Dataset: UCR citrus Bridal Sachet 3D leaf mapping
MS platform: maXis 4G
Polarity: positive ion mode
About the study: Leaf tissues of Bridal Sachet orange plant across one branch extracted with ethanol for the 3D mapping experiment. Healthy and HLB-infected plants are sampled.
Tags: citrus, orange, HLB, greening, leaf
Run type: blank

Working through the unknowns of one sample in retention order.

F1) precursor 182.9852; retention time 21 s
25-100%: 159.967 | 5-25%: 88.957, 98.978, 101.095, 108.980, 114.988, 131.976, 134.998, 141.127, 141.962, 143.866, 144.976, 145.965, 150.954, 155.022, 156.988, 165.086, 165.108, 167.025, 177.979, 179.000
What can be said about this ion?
Reads as inorganic or metal-containing ion. A better scan would help confirm this.

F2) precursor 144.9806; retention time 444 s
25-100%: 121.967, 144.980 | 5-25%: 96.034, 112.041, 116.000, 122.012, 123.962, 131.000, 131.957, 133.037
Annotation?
Reads as inorganic or metal-containing ion. A better scan would help confirm this.

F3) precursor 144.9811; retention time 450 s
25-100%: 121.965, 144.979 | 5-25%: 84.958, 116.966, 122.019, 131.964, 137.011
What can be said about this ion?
Reads as inorganic or metal-containing ion.

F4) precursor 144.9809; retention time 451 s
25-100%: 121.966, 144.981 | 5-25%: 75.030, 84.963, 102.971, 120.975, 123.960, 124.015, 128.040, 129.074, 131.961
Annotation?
Reads as inorganic or metal-containing ion. A better scan would help confirm this.

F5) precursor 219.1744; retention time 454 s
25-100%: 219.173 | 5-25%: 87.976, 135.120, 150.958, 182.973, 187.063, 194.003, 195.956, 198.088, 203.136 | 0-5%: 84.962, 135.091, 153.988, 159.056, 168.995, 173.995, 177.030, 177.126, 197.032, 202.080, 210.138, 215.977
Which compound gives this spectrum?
Ion formula probably C15H23O+. A better scan would help confirm this.

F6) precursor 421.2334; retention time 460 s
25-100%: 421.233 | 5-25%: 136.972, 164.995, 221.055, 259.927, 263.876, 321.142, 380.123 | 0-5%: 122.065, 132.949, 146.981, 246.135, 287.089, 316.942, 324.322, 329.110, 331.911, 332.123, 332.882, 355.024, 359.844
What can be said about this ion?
[M+Na]+ of C18H39O7P, probably Tri(butoxyethyl)phosphate, CCCCOCCOP(=O)(OCCOCCCC)OCCOCCCC.

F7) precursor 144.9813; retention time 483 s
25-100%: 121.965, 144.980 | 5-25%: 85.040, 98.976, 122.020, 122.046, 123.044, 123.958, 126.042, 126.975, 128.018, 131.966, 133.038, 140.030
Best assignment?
Neutral losses: CH2O2 to 98.976.

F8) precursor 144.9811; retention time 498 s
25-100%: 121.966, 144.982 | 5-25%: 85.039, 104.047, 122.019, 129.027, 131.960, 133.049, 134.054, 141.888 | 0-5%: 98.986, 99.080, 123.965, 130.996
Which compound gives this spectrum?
Reads as inorganic or metal-containing ion. A better scan would help confirm this.

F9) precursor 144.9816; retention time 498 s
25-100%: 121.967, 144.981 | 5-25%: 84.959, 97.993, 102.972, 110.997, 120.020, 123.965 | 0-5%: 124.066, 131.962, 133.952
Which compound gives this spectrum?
Reads as inorganic or metal-containing ion.

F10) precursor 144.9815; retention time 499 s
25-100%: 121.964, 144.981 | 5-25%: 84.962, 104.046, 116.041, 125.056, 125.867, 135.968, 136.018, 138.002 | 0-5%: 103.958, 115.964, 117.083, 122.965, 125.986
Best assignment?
Reads as inorganic or metal-containing ion. A better scan would help confirm this.

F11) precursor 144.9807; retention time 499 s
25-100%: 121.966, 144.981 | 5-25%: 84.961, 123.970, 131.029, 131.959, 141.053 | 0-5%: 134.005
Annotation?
Reads as inorganic or metal-containing ion. A better scan would help confirm this.

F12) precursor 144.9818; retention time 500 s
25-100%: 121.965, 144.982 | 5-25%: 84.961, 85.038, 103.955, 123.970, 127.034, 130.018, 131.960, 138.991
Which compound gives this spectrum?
Reads as inorganic or metal-containing ion.

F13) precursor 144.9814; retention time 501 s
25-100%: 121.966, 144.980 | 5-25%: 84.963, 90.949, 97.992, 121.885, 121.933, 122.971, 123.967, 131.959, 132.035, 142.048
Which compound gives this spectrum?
Reads as inorganic or metal-containing ion.

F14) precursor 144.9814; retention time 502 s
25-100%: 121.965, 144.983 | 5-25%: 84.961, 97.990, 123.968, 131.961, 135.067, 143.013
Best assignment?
Reads as inorganic or metal-containing ion. A better scan would help confirm this.

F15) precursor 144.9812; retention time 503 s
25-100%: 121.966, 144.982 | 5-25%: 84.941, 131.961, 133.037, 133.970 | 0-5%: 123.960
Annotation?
Reads as inorganic or metal-containing ion.
